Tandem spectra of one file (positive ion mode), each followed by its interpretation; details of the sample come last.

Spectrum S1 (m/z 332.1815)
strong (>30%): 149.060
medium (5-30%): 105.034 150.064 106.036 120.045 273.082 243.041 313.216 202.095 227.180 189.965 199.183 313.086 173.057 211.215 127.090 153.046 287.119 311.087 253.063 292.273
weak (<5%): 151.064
Ion formula probably C19H26NO4+. A better scan would help confirm this. Estimated probability 0.65. tR 1.6 min.
Peaks: 105.034 C7H5O+; 149.060 C9H9O2+ loss of C10H17NO2; 173.057 C11H9O2+ loss of C8H17NO2; 227.180 C17H23+ loss of C2H3NO4

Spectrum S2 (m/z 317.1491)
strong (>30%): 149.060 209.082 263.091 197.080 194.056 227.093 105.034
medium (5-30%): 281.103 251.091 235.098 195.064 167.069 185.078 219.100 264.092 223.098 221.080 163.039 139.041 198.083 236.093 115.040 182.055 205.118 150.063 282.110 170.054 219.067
Ion formula probably C17H21N2O4+. Estimated probability 0.56. tR 2.2 min.
Peaks: 105.034 C7H5O+; 115.040 C5H7O3+; 149.060 C9H9O2+ loss of C8H12N2O2; 163.039 C9H7O3+ loss of C8H14N2O; 167.069 C9H11O3+ loss of C8H10N2O; 185.078 C9H13O4+ loss of C8H8N2; 195.064 C10H11O4+ loss of C7H10N2; 197.080 C10H13O4+ loss of C7H8N2; 219.100 C13H15O3+ loss of C4H6N2O; 221.080 C12H13O4+ loss of C5H8N2; 282.110 C17H16NO3+ loss of H2O + NH3

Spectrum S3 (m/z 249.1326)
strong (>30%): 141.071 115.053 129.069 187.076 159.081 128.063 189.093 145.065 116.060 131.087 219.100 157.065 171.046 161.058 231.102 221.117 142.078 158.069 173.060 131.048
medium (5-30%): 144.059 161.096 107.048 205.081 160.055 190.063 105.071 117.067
Ion formula C11H21O6+; adduct and structure open. A better scan would help confirm this. tR 2.7 min.

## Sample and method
Species: Homo sapiens
MS platform: maXis
Preparation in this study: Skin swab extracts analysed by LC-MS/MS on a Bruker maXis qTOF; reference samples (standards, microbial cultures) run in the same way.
Sample: material: skin swab
Data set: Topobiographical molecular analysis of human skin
